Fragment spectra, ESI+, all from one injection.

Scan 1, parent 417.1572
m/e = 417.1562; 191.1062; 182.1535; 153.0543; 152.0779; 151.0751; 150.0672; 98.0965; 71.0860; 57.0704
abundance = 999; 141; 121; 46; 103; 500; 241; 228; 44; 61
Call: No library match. No confident formula. Small ions: 98.0965 C6H12N+, 71.0860 C5H11+, 57.0704 C4H9+. It comes off at 611 s.

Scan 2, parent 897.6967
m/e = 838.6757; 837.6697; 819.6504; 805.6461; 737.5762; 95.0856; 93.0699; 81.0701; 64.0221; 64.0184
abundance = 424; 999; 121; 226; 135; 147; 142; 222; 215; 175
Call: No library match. No confident formula. Small ions: 95.0856 C7H11+, 93.0699 C7H9+, 81.0701 C6H9+, 64.0184 C4H2N+. It comes off at 611 s.

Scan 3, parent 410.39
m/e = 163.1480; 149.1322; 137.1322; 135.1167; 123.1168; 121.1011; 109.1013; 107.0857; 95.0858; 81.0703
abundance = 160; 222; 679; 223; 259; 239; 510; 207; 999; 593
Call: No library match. No confident formula. Small ions: 163.1480 C12H19+, 137.1322 C10H17+, 109.1013 C8H13+, 107.0857 C8H11+, 95.0858 C7H11+, 81.0703 C6H9+. It comes off at 611 s.

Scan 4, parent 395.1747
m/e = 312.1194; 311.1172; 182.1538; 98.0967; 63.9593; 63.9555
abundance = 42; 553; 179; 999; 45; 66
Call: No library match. No confident formula. Small ions: 98.0967 C6H12N+. It comes off at 611 s.

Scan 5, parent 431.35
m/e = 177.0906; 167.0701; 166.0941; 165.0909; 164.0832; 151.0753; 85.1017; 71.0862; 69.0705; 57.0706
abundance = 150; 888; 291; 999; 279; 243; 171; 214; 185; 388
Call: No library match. No confident formula. Small ions: 85.1017 C6H13+, 71.0862 C5H11+, 69.0705 C5H9+, 57.0706 C4H9+. It comes off at 612 s.

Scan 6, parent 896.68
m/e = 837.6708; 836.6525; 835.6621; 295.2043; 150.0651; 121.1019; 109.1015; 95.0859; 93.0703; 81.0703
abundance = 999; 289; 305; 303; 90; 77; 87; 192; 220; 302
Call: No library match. No confident formula. Small ions: 109.1015 C8H13+, 95.0859 C7H11+, 93.0703 C7H9+, 81.0703 C6H9+. It comes off at 612 s.

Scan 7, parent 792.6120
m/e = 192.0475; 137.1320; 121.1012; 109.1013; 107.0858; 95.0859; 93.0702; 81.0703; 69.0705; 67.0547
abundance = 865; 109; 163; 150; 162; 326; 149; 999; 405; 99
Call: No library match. No confident formula. Small ions: 137.1320 C10H17+, 109.1013 C8H13+, 107.0858 C8H11+, 95.0859 C7H11+, 93.0702 C7H9+, 81.0703 C6H9+, 69.0705 C5H9+, 67.0547 C5H7+. It comes off at 612 s.

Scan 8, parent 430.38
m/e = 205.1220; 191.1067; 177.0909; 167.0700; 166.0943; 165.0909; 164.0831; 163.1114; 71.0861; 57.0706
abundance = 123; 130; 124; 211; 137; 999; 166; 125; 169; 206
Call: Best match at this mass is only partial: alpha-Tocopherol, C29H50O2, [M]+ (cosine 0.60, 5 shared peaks). No confident formula. Small ions: 71.0861 C5H11+, 57.0706 C4H9+. It comes off at 612 s.

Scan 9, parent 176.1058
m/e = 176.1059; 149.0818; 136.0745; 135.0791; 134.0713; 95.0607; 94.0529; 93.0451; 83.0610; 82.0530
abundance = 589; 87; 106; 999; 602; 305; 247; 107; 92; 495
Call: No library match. No confident formula. Small ions: 134.0713 C7H8N3+. It comes off at 613 s.

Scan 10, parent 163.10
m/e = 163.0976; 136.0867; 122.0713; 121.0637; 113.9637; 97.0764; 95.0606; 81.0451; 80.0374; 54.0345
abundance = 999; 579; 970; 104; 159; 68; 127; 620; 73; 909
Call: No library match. No confident formula. Small ions: 95.0606 C5H7N2+, 81.0451 C4H5N2+, 54.0345 C3H4N+. It comes off at 613 s.

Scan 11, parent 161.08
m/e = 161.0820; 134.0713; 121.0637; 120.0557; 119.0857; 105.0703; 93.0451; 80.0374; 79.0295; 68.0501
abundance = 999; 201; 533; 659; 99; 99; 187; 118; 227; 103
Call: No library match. No confident formula. Small ions: 93.0451 C5H5N2+, 79.0295 C4H3N2+, 68.0501 C4H6N+. It comes off at 614 s.

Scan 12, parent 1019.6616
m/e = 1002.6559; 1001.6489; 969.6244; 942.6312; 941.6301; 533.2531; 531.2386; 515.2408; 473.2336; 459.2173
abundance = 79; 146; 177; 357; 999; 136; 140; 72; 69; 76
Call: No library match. No confident formula. It comes off at 614 s.

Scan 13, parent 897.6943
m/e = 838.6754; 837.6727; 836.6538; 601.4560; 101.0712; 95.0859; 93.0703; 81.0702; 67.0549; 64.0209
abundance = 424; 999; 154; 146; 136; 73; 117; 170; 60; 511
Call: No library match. No confident formula. Small ions: 101.0712 C4H9N2O+, 95.0859 C7H11+, 93.0703 C7H9+, 81.0702 C6H9+, 67.0549 C5H7+. It comes off at 614 s.

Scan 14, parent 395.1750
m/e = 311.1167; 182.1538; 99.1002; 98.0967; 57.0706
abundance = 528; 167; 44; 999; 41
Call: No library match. No confident formula. Small ions: 98.0967 C6H12N+. It comes off at 615 s.

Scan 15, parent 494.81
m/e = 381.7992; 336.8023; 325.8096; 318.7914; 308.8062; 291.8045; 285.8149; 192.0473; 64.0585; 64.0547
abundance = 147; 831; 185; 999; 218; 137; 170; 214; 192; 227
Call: Reads as inorganic or metal-containing ion. Estimated probability 0.80. It comes off at 615 s.

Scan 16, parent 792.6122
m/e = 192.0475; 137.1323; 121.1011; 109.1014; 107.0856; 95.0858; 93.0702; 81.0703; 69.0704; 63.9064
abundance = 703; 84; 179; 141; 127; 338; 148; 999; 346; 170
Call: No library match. No confident formula. Small ions: 137.1323 C10H17+, 109.1014 C8H13+, 107.0856 C8H11+, 95.0858 C7H11+, 93.0702 C7H9+, 81.0703 C6H9+, 69.0704 C5H9+. It comes off at 616 s.

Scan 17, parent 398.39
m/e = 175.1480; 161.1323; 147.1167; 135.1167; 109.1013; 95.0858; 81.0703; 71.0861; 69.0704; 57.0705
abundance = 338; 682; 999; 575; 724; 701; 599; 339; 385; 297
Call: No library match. No confident formula. Small ions: 109.1013 C8H13+, 95.0858 C7H11+, 81.0703 C6H9+, 71.0861 C5H11+, 69.0704 C5H9+, 57.0705 C4H9+. It comes off at 616 s.

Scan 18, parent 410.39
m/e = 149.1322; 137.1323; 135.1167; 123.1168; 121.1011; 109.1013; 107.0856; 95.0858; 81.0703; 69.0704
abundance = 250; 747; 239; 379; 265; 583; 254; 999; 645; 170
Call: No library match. No confident formula. Small ions: 137.1323 C10H17+, 109.1013 C8H13+, 107.0856 C8H11+, 95.0858 C7H11+, 81.0703 C6H9+, 69.0704 C5H9+. It comes off at 618 s.

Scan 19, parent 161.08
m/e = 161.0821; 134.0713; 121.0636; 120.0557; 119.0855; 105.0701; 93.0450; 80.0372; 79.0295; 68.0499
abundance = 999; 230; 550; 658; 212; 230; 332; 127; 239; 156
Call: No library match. No confident formula. Small ions: 93.0450 C5H5N2+, 79.0295 C4H3N2+, 68.0499 C4H6N+. It comes off at 618 s.

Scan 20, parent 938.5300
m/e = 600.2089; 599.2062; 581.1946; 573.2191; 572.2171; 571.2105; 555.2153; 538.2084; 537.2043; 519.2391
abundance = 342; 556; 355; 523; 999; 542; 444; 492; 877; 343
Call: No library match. No confident formula. It comes off at 618 s.

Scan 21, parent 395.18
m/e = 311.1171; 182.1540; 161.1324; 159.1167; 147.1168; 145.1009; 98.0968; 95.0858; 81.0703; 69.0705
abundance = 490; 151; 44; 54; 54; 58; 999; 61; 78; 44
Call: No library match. No confident formula. Small ions: 98.0968 C6H12N+, 95.0858 C7H11+, 81.0703 C6H9+. It comes off at 618 s.

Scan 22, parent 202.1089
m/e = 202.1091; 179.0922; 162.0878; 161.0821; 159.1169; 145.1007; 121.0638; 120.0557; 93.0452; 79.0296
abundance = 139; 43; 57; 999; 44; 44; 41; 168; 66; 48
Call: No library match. No confident formula. Small ions: 161.0821 C8H9N4+, 120.0557 C6H6N3+, 93.0452 C5H5N2+. It comes off at 619 s.

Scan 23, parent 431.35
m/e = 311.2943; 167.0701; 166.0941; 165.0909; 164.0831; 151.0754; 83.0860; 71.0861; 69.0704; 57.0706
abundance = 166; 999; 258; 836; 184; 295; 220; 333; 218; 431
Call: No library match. No confident formula. Small ions: 83.0860 C6H11+, 71.0861 C5H11+, 69.0704 C5H9+, 57.0706 C4H9+. It comes off at 619 s.

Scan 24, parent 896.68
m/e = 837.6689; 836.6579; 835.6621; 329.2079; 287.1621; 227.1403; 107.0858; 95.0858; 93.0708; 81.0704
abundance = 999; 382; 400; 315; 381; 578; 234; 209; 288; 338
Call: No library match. No confident formula. Small ions: 107.0858 C8H11+, 95.0858 C7H11+, 81.0704 C6H9+. It comes off at 620 s.

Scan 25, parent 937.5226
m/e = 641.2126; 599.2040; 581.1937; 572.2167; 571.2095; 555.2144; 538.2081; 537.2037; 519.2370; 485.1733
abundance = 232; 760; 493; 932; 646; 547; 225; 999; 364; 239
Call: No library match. No confident formula. It comes off at 620 s.

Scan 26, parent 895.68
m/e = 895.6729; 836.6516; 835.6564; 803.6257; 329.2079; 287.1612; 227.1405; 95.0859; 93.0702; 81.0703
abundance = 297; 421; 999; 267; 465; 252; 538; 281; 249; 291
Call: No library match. No confident formula. Small ions: 95.0859 C7H11+, 93.0702 C7H9+, 81.0703 C6H9+. It comes off at 621 s.

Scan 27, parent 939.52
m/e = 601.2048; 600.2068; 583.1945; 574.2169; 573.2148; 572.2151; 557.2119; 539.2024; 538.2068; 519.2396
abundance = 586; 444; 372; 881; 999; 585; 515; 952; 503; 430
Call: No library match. No confident formula. It comes off at 621 s.

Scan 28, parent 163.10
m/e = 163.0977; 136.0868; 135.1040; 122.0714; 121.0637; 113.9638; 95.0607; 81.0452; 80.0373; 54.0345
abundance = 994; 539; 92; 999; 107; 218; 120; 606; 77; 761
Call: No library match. No confident formula. Small ions: 95.0607 C5H7N2+, 81.0452 C4H5N2+, 54.0345 C3H4N+. It comes off at 621 s.

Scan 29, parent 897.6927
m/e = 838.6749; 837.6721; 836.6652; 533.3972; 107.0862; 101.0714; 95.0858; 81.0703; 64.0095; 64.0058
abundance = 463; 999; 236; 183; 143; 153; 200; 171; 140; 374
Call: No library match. No confident formula. Small ions: 107.0862 C8H11+, 101.0714 C4H9N2O+, 95.0858 C7H11+, 81.0703 C6H9+. It comes off at 621 s.

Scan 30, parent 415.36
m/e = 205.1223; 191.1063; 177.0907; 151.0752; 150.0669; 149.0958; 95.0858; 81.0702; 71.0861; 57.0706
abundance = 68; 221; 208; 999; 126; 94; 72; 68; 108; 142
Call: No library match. No confident formula. Small ions: 95.0858 C7H11+, 81.0702 C6H9+, 71.0861 C5H11+, 57.0706 C4H9+. It comes off at 621 s.

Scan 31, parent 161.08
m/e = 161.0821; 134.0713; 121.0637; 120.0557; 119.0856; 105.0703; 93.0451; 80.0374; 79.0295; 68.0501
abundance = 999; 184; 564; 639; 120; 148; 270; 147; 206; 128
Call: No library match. No confident formula. Small ions: 93.0451 C5H5N2+, 79.0295 C4H3N2+, 68.0501 C4H6N+. It comes off at 622 s.

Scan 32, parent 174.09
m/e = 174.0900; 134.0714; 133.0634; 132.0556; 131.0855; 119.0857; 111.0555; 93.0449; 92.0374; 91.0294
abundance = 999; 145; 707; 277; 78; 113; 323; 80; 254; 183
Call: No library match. No confident formula. Small ions: 134.0714 C7H8N3+, 132.0556 C7H6N3+, 131.0855 C10H11+, 119.0857 C9H11+. It comes off at 622 s.

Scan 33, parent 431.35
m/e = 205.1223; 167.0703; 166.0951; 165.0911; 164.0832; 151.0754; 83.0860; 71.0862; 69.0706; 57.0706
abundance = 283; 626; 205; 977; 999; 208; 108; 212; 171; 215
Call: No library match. No confident formula. Small ions: 83.0860 C6H11+, 71.0862 C5H11+, 69.0706 C5H9+, 57.0706 C4H9+. It comes off at 623 s.

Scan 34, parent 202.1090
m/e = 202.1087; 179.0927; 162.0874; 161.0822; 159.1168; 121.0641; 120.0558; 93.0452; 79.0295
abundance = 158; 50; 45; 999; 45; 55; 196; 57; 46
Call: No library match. No confident formula. Small ions: 161.0822 C8H9N4+, 120.0558 C6H6N3+, 93.0452 C5H5N2+. It comes off at 623 s.

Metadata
Species: Euphorbiaceae
Mass spectrometer: Q-Exactive Plus
Study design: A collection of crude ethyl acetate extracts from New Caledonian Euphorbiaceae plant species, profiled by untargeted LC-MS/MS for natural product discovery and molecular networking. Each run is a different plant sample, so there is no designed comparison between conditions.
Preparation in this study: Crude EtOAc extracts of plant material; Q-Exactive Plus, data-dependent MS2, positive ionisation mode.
Material: plant crude extract
Extract: ethyl acetate
Method: Q-Exactive Plus, ddMS2, positive mode
Setting: New Caledonia
Dataset: New Caledonian Euphorbiaceae part1
